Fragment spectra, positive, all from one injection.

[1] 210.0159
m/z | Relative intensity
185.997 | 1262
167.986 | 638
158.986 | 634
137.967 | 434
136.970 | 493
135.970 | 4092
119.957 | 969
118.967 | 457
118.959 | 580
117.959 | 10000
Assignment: Reads as inorganic or metal-containing ion. Estimated probability 0.80. Eluted at 358 s.

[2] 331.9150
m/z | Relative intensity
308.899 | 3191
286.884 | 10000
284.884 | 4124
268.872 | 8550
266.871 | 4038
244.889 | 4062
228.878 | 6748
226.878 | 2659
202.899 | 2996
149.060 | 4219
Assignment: Reads as inorganic or metal-containing ion. Estimated probability 0.80. Eluted at 357 s.

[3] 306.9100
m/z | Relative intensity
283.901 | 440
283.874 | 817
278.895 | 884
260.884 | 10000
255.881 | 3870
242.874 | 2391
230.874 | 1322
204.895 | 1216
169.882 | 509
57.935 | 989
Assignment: Reads as inorganic or metal-containing ion. Estimated probability 0.80. Eluted at 362 s.

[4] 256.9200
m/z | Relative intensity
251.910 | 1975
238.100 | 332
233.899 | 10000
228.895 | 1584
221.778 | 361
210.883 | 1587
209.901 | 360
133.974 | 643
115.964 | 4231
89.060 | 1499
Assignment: Reads as inorganic or metal-containing ion. Estimated probability 0.80. Eluted at 357 s.

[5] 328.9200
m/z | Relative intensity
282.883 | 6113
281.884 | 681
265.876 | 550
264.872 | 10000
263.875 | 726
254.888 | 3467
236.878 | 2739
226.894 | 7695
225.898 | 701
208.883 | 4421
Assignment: Reads as inorganic or metal-containing ion. Estimated probability 0.80. Eluted at 365 s.

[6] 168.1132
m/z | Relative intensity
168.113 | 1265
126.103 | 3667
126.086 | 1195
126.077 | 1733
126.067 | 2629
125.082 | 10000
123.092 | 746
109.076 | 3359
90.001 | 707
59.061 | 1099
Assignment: Ion formula C8H14N3O+; adduct and structure open. Eluted at 169 s.

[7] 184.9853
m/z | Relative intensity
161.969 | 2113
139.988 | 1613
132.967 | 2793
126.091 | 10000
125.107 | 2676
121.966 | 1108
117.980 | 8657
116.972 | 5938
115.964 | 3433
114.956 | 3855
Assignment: Reads as inorganic or metal-containing ion. Estimated probability 0.80. Eluted at 179 s.

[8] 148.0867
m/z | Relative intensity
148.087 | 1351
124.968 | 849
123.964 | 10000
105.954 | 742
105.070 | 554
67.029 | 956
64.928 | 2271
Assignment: Ion formula probably C8H10N3+. Some main peaks are unassigned, so the spectrum may be mixed. Eluted at 301 s.

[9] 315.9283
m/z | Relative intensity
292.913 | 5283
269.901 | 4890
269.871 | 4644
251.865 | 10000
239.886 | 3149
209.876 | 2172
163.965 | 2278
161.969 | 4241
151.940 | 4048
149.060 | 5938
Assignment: Reads as inorganic or metal-containing ion. Estimated probability 0.80. Eluted at 358 s.

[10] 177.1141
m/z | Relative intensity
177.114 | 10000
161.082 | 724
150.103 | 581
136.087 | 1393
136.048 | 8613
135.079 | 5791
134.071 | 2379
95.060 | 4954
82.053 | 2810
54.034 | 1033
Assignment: Ion formula probably C9H13N4+. Estimated probability 0.64. Eluted at 223 s.
Peak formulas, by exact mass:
- 54.034 = C3H4N+
- 95.060 = C5H7N2+ (loss of C4H6N2)
- 134.071 = C7H8N3+ (loss of C2H5N)
- 135.079 = C7H9N3+•
- 136.087 = C7H10N3+ (loss of C2H3N)
- 150.103 = C8H12N3+ (loss of HCN)
- 161.082 = C8H9N4+ (loss of CH4)
- 177.114 = C9H13N4+ (precursor)

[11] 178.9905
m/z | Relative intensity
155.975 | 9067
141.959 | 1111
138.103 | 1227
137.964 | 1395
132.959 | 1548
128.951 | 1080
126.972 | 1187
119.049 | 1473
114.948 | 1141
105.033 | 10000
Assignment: No confident match or formula. Eluted at 353 s.

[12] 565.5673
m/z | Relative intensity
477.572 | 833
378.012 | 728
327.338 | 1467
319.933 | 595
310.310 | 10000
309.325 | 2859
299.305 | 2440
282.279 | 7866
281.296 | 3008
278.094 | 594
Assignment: Tentatively N-[2-(hexadecanoylamino)ethyl]octadecanamide, CCCCCCCCCCCCCCCCCC(=O)NCCNC(=O)CCCCCCCCCCCCCCC or a related isomer (C36H72N2O2, [M+H]+). Estimated probability 0.52. Eluted at 235 s.
Peak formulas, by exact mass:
- 281.296 = C18H37N2+
- 282.279 = C18H36NO+
- 299.305 = C18H39N2O+
- 310.310 = C20H40NO+
- 327.338 = C20H43N2O+
Candidates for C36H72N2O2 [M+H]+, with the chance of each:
- N-[2-(hexadecanoylamino)ethyl]octadecanamide, CCCCCCCCCCCCCCCCCC(=O)NCCNC(=O)CCCCCCCCCCCCCCC 42%
- not listed 58%

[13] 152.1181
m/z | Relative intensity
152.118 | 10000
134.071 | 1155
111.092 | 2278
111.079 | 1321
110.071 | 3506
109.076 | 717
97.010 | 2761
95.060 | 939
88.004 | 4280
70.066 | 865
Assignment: Ion formula C8H14N3+; adduct and structure open. A better scan would help confirm this. Estimated probability 0.97. Eluted at 223 s.
Peak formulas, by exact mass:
- 70.066 = C4H8N+ (loss of C4H6N2)
- 95.060 = C5H7N2+ (loss of C3H7N)
- 109.076 = C6H9N2+ (loss of C2H5N)
- 110.071 = C5H8N3+ (loss of C3H6)
- 111.092 = C6H11N2+ (loss of C2H3N)
- 152.118 = C8H14N3+ (precursor)

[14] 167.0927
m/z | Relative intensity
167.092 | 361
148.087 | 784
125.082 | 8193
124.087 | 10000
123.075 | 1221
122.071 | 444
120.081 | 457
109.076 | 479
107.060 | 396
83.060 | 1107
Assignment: C7H11N4O+; most likely C7H10N4O as [M+H]+. No structure assigned. Estimated probability 0.88. Eluted at 249 s.
Peak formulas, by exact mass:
- 83.060 = C4H7N2+ (loss of C3H4N2O)
- 109.076 = C6H9N2+ (loss of CH2N2O)
- 122.071 = C6H8N3+ (loss of CH3NO)
- 124.087 = C6H10N3+ (loss of HNCO)
- 125.082 = C5H9N4+ (loss of C2H2O)
- 167.092 = C7H11N4O+ (precursor)
Candidates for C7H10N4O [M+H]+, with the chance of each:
- N-(2-amino-6-methylpyrimidin-4-yl)acetamide, CC(=O)Nc1cc(C)nc(N)n1 15%
- CC(=O)Nc1nc(C)nc(C)n1 (in silico) 5%
- not listed 80%

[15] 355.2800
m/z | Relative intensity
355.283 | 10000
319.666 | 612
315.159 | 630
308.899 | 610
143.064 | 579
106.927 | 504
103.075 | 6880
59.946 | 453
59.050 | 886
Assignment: Fragments with one fitting formula: 103.075 C5H11O2+, 59.050 C3H7O+. Eluted at 162 s.

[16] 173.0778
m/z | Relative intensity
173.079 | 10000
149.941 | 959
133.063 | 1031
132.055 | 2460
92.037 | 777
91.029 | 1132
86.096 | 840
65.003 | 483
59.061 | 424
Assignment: Not annotated. Eluted at 180 s.

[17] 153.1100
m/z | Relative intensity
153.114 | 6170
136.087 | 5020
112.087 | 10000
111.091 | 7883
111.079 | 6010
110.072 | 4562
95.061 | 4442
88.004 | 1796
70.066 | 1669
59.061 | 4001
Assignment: Fragments with one fitting formula: 70.066 C4H8N+, 59.061 C2H7N2+. Commonly read as 70.066 (proline immonium), though other structures fit. Eluted at 280 s.

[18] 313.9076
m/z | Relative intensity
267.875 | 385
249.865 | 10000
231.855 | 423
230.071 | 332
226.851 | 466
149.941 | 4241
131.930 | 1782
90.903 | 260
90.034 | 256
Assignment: Reads as inorganic or metal-containing ion. Estimated probability 0.65. Eluted at 160 s.

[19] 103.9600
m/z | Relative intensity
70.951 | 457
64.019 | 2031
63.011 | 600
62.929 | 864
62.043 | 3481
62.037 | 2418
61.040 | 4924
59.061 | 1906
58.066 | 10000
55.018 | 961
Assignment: No confident match or formula. Eluted at 290 s.

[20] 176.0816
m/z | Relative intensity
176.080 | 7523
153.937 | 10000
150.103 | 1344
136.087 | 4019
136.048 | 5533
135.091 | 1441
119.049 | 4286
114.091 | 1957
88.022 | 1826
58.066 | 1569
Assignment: Ion formula probably C9H10N3O+. The call may need more than this one scan. Eluted at 162 s.

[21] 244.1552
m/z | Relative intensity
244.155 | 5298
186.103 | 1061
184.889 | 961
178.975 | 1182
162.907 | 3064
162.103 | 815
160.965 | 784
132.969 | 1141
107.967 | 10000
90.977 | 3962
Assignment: Ion formula probably C13H18N5+. This ion alone may not settle the call. Some main peaks are unassigned, so the spectrum may be mixed. Eluted at 350 s.

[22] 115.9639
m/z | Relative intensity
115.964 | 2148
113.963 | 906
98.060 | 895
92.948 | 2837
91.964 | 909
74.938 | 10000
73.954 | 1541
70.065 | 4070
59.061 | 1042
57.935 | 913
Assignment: Reads as nickel adduct ion (NiC2H4NO+). Estimated probability 0.77. Eluted at 359 s.

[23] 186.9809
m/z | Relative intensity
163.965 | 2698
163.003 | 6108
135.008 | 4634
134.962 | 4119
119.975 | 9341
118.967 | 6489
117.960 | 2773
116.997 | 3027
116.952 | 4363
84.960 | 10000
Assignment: Reads as inorganic or metal-containing ion. Estimated probability 0.80. Eluted at 134 s.

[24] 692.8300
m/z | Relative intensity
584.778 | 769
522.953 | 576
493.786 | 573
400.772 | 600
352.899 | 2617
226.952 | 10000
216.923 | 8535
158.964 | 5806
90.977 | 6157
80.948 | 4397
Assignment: Reads as inorganic or metal-containing ion. Estimated probability 0.80. Eluted at 350 s.

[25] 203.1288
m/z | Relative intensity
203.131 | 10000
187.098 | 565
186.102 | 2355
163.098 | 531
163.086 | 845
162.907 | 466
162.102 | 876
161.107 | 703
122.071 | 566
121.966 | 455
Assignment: Ion formula C11H15N4+; adduct and structure open. A better scan would help confirm this. Estimated probability 0.91. Eluted at 343 s.
Peak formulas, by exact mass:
- 122.071 = C6H8N3+ (loss of C5H7N)
- 161.107 = C10H13N2+ (loss of CH2N2)
- 162.102 = C9H12N3+ (loss of C2H3N)
- 163.098 = C8H11N4+ (loss of C3H4)
- 186.102 = C11H12N3+ (loss of NH3)
- 187.098 = C10H11N4+ (loss of CH4)
- 203.131 = C11H15N4+ (precursor)

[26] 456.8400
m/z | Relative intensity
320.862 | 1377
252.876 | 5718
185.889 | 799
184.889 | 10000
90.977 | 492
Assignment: Reads as inorganic or metal-containing ion. Estimated probability 0.80. Eluted at 350 s.

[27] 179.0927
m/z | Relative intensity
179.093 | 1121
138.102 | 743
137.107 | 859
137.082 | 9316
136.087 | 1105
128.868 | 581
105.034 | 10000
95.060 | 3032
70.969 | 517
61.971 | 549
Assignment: Ion formula probably C8H11N4O+. Estimated probability 0.82. Eluted at 319 s.
Peak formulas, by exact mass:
- 95.060 = C5H7N2+ (loss of C3H4N2O)
- 136.087 = C7H10N3+ (loss of HNCO)
- 137.082 = C6H9N4+ (loss of C2H2O)
- 179.093 = C8H11N4O+ (precursor)

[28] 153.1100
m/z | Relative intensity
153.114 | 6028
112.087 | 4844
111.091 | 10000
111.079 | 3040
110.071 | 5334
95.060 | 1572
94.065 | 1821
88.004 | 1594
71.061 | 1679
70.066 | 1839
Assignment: Fragments with one fitting formula: 71.061 C3H7N2+, 70.066 C4H8N+. Commonly read as 70.066 (proline immonium), though other structures fit. Eluted at 331 s.

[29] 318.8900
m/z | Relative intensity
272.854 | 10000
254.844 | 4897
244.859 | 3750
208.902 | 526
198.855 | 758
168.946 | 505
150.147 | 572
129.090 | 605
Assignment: Reads as inorganic or metal-containing ion. Estimated probability 0.80. Eluted at 134 s.

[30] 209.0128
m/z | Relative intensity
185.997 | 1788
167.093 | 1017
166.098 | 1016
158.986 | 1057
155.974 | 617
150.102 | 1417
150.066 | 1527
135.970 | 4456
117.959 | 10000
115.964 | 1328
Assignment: Reads as inorganic or metal-containing ion. A better scan would help confirm this. Estimated probability 0.78. Eluted at 354 s.

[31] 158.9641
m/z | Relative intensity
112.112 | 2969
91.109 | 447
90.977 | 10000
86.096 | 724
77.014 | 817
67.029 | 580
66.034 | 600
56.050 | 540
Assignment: No annotation. Eluted at 229 s.

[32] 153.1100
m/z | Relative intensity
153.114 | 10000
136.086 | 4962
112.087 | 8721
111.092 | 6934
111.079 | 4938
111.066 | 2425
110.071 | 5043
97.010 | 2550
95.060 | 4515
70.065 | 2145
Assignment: Fragments with one fitting formula: 70.065 C4H8N+. Commonly read as 70.065 (proline immonium), though other structures fit. Eluted at 241 s.

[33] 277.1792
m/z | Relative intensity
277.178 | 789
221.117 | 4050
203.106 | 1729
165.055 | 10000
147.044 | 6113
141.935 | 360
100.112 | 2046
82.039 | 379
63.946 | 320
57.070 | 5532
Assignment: Tentatively 3,5-Di-tert-butyl-4-hydroxycinnamic acid, (E)-, CC(C)(C)c1cc(C=CC(=O)O)cc(C(C)(C)C)c1O or a related isomer (C17H24O3, [M+H]+). Estimated probability 0.52. Eluted at 148 s.
Peak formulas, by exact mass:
- 57.070 = C4H9+
- 147.044 = C9H7O2+
- 165.055 = C9H9O3+
- 203.106 = C13H15O2+ (loss of C4H10O)
- 221.117 = C13H17O3+ (loss of C4H8)
- 277.178 = C17H25O3+ (precursor)
Candidates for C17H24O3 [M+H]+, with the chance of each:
- 3,5-Di-tert-butyl-4-hydroxycinnamic acid, (E)-, CC(C)(C)c1cc(C=CC(=O)O)cc(C(C)(C)C)c1O 41%
- 6,8-ditert-butyl-2-hydroxy-2,3-dihydrochromen-4-one, CC(C)(C)c1cc2c(c(C(C)(C)C)c1)OC(O)CC2=O 4%
- not listed 55%

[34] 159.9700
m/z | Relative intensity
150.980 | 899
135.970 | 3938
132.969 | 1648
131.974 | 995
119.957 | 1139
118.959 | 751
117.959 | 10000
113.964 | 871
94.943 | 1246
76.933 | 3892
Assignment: Reads as inorganic or metal-containing ion. Estimated probability 0.80. Eluted at 359 s.

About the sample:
Mass spectrometer: Q Exactive
Study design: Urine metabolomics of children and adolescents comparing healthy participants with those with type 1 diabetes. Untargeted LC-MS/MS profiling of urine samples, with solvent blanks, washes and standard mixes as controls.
Method: C18 RP-UHPLC positive mode, Q Exactive
Run type: blank
Dataset: SEED Grants - - Urine
Tags: GNPS, Urine, SEED Grants, Metabolomics
